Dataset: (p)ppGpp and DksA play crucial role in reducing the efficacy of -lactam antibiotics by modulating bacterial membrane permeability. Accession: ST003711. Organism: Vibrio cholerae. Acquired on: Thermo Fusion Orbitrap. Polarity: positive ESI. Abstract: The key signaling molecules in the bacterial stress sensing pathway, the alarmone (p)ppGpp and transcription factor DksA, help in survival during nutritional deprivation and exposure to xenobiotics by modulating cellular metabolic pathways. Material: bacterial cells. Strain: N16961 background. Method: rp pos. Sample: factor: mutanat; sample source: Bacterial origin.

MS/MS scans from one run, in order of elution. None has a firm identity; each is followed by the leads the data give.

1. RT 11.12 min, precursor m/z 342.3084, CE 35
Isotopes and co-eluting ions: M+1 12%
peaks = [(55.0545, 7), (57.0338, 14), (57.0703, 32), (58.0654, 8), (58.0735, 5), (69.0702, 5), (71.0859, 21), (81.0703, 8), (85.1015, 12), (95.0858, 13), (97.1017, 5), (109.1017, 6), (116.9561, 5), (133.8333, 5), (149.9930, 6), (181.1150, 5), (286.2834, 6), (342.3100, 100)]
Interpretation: [M+H]+ of C21H40O3; a weak lead is methyl 5-oxoicosanoate, CCCCCCCCCCCCCCCC(=O)CCCC(=O)OC or something close to it. What was isolated is the M+1 isotope of that ion.

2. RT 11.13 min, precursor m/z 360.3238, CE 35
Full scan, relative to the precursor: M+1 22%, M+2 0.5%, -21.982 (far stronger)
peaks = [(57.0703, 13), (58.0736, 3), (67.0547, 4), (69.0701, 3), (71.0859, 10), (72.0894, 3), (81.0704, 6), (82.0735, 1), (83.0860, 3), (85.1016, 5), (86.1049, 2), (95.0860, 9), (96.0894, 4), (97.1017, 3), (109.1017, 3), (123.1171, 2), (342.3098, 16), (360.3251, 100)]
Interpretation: The ion is C22H43NNaO+. Likely class: Fatty Acyls. This ion alone may not settle the call.
Peak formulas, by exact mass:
- 57.0703 C4H9+
- 67.0547 C5H7+
- 69.0701 C5H9+
- 71.0859 C5H11+
- 81.0704 C6H9+
- 83.0860 C6H11+
- 85.1016 C6H13+
- 95.0860 C7H11+
- 97.1017 C7H13+
- 109.1017 C8H13+
- 123.1171 C9H15+
- 360.3251 precursor

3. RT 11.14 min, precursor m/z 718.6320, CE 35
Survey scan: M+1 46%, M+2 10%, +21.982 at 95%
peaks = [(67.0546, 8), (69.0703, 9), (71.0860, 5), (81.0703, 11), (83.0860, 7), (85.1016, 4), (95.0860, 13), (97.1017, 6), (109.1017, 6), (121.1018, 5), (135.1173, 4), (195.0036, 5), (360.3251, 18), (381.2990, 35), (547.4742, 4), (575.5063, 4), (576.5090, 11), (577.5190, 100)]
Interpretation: Fragments with one fitting formula: 109.1017 C8H13+, 97.1017 C7H13+, 95.0860 C7H11+, 83.0860 C6H11+, 81.0703 C6H9+, 71.0860 C5H11+, 69.0703 C5H9+, 67.0546 C5H7+.

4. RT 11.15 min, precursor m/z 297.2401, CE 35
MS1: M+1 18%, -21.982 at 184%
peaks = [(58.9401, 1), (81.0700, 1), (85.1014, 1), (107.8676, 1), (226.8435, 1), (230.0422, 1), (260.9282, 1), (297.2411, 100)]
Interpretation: The ion is C16H34NaO3+. This ion alone may not settle the call.

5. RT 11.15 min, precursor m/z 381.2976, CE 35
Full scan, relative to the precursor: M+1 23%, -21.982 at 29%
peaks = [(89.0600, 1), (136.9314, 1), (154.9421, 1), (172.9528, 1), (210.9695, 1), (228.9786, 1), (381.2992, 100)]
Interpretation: The ion is C21H42NaO4+. This ion alone may not settle the call.

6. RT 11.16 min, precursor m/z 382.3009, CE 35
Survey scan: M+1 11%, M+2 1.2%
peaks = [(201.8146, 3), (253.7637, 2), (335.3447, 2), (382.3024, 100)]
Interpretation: The ion is C21H42NaO4+. What was isolated is the M+1 isotope of that ion.

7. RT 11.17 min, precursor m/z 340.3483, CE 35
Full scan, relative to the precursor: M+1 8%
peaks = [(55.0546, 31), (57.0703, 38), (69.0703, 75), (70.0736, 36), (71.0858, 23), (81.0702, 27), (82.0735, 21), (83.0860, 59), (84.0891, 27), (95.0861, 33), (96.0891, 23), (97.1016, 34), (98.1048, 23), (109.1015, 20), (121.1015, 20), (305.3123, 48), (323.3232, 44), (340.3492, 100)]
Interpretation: A weak lead: FA 22:1 amide, C22H43NO, [M+H]+. What was isolated is the M+2 isotope of that ion.

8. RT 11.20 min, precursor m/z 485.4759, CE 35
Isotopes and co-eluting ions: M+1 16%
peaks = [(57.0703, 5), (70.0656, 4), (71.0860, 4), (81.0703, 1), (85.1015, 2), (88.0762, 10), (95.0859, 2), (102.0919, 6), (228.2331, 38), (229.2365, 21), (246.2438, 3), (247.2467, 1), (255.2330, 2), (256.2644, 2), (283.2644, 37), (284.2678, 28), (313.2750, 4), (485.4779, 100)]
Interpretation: The ion is C30H62NO3+. What was isolated is the M+1 isotope of that ion.
